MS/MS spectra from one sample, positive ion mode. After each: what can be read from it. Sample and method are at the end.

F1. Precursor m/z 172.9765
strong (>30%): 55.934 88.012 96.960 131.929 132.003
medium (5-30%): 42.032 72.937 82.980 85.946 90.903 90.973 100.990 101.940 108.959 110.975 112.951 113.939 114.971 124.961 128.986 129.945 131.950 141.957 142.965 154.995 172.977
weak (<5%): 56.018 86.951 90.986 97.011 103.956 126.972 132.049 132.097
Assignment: Likely iron adduct ion: FeC4H7NO3+. It comes off at 35 s.

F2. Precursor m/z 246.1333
strong (>30%): 188.091 [C8H14NO4+ (C3H6O lost)]
medium (5-30%): 43.017 [C2H3O+] 96.079
weak (<5%): 148.058 158.987 170.076 187.012 188.142 188.936 189.055 189.088 189.977
Assignment: C11H20NO5+; most likely C11H19NO5 as [M+H]+. No structure assigned. It comes off at 33 s.
Structure candidates for C11H19NO5 [M+H]+, most likely first: 34% CC(=O)N(C)C1C(CO)OC2OC(C)(C)OC21; 3% CN1C2CC(O)C1C1OC(C)(C)OC1(O)C2O (in silico); 63% none of these

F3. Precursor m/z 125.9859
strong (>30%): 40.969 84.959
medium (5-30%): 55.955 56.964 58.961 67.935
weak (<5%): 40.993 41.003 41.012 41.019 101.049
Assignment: Reads as inorganic or metal-containing ion. It comes off at 64 s.

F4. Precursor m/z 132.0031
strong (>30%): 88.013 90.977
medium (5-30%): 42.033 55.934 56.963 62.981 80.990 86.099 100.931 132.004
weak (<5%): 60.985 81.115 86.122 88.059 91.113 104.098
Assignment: Likely salt cluster ion: C3H4NO2Na2+. A better scan would help confirm this. It comes off at 69 s.

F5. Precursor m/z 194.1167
strong (>30%): 194.118 [precursor]
medium (5-30%): 58.065 [C3H8N+] 135.044 [C8H7O2+ (C3H9N lost)] 157.105
weak (<5%): 112.005 157.141 157.188
Assignment: C11H16NO2+; most likely C11H15NO2 as [M+H]+. No structure assigned. It comes off at 34 s.
Structure candidates for C11H15NO2 [M+H]+, most likely first: 25% Butyl 4-aminobenzoate, CCCCOC(=O)c1ccc(N)cc1; 75% none of these

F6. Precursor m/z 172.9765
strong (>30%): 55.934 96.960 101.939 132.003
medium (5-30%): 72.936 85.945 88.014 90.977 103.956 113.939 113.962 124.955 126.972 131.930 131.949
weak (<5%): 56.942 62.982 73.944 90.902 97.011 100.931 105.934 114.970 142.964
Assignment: Reads as inorganic or metal-containing ion. It comes off at 3 s.

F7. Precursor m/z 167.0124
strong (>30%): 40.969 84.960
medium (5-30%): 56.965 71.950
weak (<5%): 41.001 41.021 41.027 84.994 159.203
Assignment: Reads as inorganic or metal-containing ion. It comes off at 19 s.

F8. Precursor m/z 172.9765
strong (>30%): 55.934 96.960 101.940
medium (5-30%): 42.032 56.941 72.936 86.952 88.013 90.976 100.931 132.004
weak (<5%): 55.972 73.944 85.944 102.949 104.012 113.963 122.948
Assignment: Reads as inorganic or metal-containing ion. It comes off at 76 s.

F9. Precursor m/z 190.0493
strong (>30%): 144.044 [C9H6NO+ (CH2O2 lost)] 172.039 [C10H6NO2+ (H2O lost)] 190.049 [precursor]
medium (5-30%): 89.039 [C7H5+] 106.990 116.976 131.949 145.046 149.001
weak (<5%): 69.068 121.006 144.104 158.000 159.061 162.053 [C9H8NO2+ (CO lost)]
Assignment: C10H8NO3+; most likely C10H7NO3 as [M+H]+. No structure assigned. A better scan would help confirm this. It comes off at 77 s.
Structure candidates for C10H7NO3 [M+H]+, most likely first: 31% Kynurenic acid, O=C(O)c1cc(=O)c2ccccc2[nH]1; 69% none of these

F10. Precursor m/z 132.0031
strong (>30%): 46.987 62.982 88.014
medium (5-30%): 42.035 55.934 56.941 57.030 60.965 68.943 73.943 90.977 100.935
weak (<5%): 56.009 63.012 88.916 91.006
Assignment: Reads as inorganic or metal-containing ion. It comes off at 5 s.

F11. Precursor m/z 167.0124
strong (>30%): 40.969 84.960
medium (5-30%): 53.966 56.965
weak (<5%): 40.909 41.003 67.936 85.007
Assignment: Reads as inorganic or metal-containing ion. It comes off at 54 s.

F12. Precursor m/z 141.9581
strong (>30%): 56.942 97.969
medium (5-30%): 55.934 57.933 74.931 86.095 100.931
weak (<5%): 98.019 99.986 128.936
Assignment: Reads as inorganic or metal-containing ion. It comes off at 49 s.

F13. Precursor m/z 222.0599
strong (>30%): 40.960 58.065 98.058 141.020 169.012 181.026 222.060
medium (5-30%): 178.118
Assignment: Best ion formula, uncertain: C7H12NO7+. A better scan would help confirm this. It comes off at 34 s.

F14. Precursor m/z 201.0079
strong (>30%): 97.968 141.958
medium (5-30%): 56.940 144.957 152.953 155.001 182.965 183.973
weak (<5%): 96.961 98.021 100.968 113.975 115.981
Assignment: Reads as inorganic or metal-containing ion. It comes off at 39 s.

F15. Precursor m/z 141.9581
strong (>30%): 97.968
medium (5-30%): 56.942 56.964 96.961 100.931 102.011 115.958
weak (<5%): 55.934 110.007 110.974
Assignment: Reads as inorganic or metal-containing ion. It comes off at 20 s.

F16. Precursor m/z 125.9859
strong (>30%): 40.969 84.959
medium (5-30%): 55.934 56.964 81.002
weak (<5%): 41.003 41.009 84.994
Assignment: Reads as inorganic or metal-containing ion. It comes off at 19 s.

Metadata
Species: Thapsia garganica
Preparation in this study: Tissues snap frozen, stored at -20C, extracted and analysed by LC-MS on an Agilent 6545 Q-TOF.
Study: Thapsia Chemical Defense
